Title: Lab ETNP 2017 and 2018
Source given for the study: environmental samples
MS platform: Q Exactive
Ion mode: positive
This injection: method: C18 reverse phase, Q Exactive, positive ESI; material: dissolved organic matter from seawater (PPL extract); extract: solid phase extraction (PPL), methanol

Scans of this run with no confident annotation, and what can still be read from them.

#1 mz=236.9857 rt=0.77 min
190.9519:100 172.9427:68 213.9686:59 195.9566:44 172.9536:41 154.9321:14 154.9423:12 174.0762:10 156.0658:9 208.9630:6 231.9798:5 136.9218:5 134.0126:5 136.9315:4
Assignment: Reads as inorganic or metal-containing ion.

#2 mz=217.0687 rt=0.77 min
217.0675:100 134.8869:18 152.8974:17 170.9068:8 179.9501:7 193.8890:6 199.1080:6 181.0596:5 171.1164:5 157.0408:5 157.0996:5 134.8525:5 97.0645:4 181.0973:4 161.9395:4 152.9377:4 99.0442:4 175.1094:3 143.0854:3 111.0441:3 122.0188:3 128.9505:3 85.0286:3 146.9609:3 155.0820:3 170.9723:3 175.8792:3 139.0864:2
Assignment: Best ion formula, uncertain: C7H14NaO6+. A better scan would help confirm this.

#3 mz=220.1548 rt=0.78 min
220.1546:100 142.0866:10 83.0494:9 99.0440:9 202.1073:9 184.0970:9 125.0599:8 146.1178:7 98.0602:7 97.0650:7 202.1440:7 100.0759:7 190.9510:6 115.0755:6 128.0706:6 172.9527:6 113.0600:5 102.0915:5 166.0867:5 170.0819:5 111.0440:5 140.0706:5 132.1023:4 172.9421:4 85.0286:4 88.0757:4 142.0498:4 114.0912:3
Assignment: Ion C10H22NO4+, likely [M+H]+ of C10H21NO4; structure open.
Peak formulas, by exact mass: 83.0494 C5H7O+; 85.0286 C4H5O2+; 88.0757 C4H10NO+; 97.0650 C6H9O+; 98.0602 C5H8NO+; 99.0440 C5H7O2+; 100.0759 C5H10NO+; 102.0915 C5H12NO+; 111.0440 C6H7O2+; 113.0600 C6H9O2+; 114.0912 C6H12NO+; 115.0755 C6H11O2+; 125.0599 C7H9O2+ (loss of C3H13NO2); 132.1023 C6H14NO2+ (loss of C4H8O2); 140.0706 C7H10NO2+ (loss of C3H12O2); 142.0866 C7H12NO2+ (loss of C3H10O2); 146.1178 C7H16NO2+ (loss of C3H6O2); 202.1440 C10H20NO3+ (loss of H2O); 220.1546 C10H22NO4+ (precursor)

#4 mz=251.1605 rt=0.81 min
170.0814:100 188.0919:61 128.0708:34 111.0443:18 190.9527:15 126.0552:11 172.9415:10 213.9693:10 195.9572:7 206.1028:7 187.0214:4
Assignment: Ion C10H23N2O5+, likely [M+NH4]+ of C10H19NO5; structure open.
Peak formulas, by exact mass: 111.0443 C6H7O2+; 126.0552 C6H8NO2+; 128.0708 C6H10NO2+; 170.0814 C8H12NO3+ (loss of C2H11NO2); 188.0919 C8H14NO4+ (loss of C2H9NO); 206.1028 C8H16NO5+ (loss of C2H7N)

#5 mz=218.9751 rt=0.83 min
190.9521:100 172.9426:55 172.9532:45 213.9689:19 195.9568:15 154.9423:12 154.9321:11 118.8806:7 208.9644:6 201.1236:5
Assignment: Reads as inorganic or metal-containing ion.

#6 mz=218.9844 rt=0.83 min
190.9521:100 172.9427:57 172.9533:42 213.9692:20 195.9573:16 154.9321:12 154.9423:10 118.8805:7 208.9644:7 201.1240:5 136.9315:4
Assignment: Reads as inorganic or metal-containing ion.

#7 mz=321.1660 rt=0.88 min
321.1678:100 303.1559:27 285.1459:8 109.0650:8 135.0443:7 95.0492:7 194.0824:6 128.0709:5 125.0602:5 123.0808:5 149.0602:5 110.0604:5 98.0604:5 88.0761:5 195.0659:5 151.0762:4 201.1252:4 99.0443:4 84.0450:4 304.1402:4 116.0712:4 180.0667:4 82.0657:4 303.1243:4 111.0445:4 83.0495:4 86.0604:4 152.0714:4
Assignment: Best ion formula, uncertain: C13H25N2O7+.
Peak formulas, by exact mass: 82.0657 C5H8N+; 83.0495 C5H7O+; 84.0450 C4H6NO+; 86.0604 C4H8NO+; 88.0761 C4H10NO+; 95.0492 C6H7O+; 98.0604 C5H8NO+; 99.0443 C5H7O2+; 109.0650 C7H9O+; 110.0604 C6H8NO+; 111.0445 C6H7O2+; 116.0712 C5H10NO2+; 123.0808 C8H11O+; 125.0602 C7H9O2+; 128.0709 C6H10NO2+; 135.0443 C8H7O2+; 149.0602 C9H9O2+; 151.0762 C9H11O2+; 152.0714 C8H10NO2+; 194.0824 C10H12NO3+; 195.0659 C10H11O4+; 303.1559 C13H23N2O6+ (loss of H2O); 304.1402 C13H22NO7+ (loss of NH3); 321.1678 C13H25N2O7+ (precursor)

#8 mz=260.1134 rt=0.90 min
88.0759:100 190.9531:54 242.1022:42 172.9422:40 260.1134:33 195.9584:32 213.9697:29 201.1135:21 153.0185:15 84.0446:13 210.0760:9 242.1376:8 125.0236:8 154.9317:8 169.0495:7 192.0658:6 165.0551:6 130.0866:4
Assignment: Best ion formula, uncertain: C11H18NO6+. A better scan would help confirm this.

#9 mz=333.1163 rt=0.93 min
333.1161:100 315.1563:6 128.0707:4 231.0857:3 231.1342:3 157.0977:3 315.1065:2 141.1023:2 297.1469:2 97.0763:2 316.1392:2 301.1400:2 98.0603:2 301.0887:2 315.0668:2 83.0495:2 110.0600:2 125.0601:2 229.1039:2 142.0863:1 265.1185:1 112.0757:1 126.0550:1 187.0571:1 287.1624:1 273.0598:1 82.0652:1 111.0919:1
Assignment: Best ion formula, uncertain: C12H22NaO9+. A better scan would help confirm this.

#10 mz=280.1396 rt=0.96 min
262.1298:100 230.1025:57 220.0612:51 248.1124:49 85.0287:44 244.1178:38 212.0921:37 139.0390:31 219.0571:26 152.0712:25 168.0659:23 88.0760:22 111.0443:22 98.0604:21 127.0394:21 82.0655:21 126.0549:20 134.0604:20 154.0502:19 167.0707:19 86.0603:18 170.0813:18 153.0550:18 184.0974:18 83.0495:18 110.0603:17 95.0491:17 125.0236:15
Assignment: Ion C11H22NO7+, likely [M+H]+ of C11H21NO7; structure open.
Peak formulas, by exact mass: 82.0655 C5H8N+; 83.0495 C5H7O+; 85.0287 C4H5O2+; 86.0603 C4H8NO+; 88.0760 C4H10NO+; 95.0491 C6H7O+; 98.0604 C5H8NO+; 110.0603 C6H8NO+; 111.0443 C6H7O2+; 125.0236 C6H5O3+; 126.0549 C6H8NO2+; 127.0394 C6H7O3+; 134.0604 C8H8NO+; 139.0390 C7H7O3+; 152.0712 C8H10NO2+; 153.0550 C8H9O3+; 154.0502 C7H8NO3+; 167.0707 C9H11O3+; 168.0659 C8H10NO3+; 170.0813 C8H12NO3+; 184.0974 C9H14NO3+ (loss of C2H8O4); 212.0921 C10H14NO4+ (loss of CH8O3); 230.1025 C10H16NO5+ (loss of CH6O2); 244.1178 C11H18NO5+ (loss of 2 H2O); 248.1124 C10H18NO6+ (loss of CH4O); 262.1298 C11H20NO6+ (loss of H2O)

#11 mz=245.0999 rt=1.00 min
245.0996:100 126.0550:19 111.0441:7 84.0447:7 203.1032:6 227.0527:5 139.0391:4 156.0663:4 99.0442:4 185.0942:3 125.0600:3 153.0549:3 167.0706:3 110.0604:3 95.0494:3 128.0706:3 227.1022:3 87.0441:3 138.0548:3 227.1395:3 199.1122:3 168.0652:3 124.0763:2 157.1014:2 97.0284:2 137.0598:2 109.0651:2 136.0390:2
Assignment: Best ion formula, uncertain: C9H18NaO6+.

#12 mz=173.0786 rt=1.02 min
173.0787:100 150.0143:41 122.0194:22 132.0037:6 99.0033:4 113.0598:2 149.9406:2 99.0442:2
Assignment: Best ion formula, uncertain: C6H14NaO4+.

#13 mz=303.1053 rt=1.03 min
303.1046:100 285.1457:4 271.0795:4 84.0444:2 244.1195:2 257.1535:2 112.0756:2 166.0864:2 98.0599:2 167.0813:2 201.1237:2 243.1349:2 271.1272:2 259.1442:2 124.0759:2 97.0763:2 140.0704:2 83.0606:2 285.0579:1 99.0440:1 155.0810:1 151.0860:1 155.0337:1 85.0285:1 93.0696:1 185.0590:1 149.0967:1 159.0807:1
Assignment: Best ion formula, uncertain: C11H20NaO8+. Another ion of the same compound would help confirm this.

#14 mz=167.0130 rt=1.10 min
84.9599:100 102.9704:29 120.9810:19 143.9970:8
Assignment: Reads as inorganic or metal-containing ion.

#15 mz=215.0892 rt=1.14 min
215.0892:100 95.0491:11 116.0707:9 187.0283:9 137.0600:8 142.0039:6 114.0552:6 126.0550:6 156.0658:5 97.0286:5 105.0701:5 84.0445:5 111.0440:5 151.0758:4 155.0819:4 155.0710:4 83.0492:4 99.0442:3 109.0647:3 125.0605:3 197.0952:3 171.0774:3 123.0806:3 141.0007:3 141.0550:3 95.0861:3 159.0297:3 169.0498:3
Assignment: Small ions: 169.0498 C8H9O4+, 156.0658 C7H10NO3+, 155.0819 C7H11N2O2+, 141.0550 C7H9O3+, 105.0701 C8H9+, 84.0445 C4H6NO+. Possible markers: 84.0445 (glutamate or glutamine fragment).

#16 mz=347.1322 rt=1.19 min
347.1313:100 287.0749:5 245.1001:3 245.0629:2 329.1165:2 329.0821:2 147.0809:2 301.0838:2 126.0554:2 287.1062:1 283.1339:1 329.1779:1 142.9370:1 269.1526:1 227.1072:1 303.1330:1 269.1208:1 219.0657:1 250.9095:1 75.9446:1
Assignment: Best ion formula, uncertain: C13H24NaO9+. A better scan would help confirm this.

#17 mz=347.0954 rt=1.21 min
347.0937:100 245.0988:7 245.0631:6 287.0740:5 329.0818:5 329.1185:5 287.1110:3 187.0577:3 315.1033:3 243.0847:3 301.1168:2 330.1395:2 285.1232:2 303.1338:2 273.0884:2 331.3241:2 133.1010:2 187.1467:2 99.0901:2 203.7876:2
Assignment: Best ion formula, uncertain: C12H20NaO10+.

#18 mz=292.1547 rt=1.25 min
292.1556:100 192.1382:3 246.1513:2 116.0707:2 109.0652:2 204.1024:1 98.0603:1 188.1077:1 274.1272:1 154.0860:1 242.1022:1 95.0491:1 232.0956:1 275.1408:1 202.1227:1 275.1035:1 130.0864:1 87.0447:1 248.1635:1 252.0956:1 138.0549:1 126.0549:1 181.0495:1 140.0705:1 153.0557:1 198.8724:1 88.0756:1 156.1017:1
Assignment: Ion C16H22NO4+, likely [M+H]+ of C16H21NO4; structure open.
Peak formulas, by exact mass: 87.0447 C4H7O2+; 88.0756 C4H10NO+; 95.0491 C6H7O+; 98.0603 C5H8NO+; 109.0652 C7H9O+; 116.0707 C5H10NO2+; 126.0549 C6H8NO2+; 130.0864 C6H12NO2+; 138.0549 C7H8NO2+; 140.0705 C7H10NO2+; 153.0557 C8H9O3+; 154.0860 C8H12NO2+; 156.1017 C8H14NO2+; 181.0495 C9H9O4+; 188.1077 C12H14NO+; 192.1382 C12H18NO+; 202.1227 C13H16NO+ (loss of C3H6O3); 204.1024 C12H14NO2+ (loss of C4H8O2); 292.1556 C16H22NO4+ (precursor)

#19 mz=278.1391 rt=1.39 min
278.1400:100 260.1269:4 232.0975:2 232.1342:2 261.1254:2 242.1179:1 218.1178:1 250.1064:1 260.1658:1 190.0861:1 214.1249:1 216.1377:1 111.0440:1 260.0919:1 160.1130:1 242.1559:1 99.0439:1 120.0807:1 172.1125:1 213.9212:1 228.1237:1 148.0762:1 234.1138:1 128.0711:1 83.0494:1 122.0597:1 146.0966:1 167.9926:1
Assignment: Ion formula C15H20NO4+; adduct and structure open.
Peak formulas, by exact mass: 83.0494 C5H7O+; 99.0439 C5H7O2+; 111.0440 C6H7O2+; 120.0807 C8H10N+; 122.0597 C7H8NO+; 128.0711 C6H10NO2+; 146.0966 C10H12N+; 148.0762 C9H10NO+; 160.1130 C11H14N+; 172.1125 C12H14N+; 190.0861 C11H12NO2+ (loss of C4H8O2); 216.1377 C14H18NO+ (loss of CH2O3); 218.1178 C13H16NO2+ (loss of C2H4O2); 228.1237 C11H18NO4+ (loss of C4H2); 232.0975 C13H14NO3+ (loss of C2H6O); 232.1342 C14H18NO2+ (loss of CH2O2); 234.1138 C13H16NO3+ (loss of C2H4O); 242.1179 C15H16NO2+ (loss of 2 H2O); 278.1400 C15H20NO4+ (precursor)
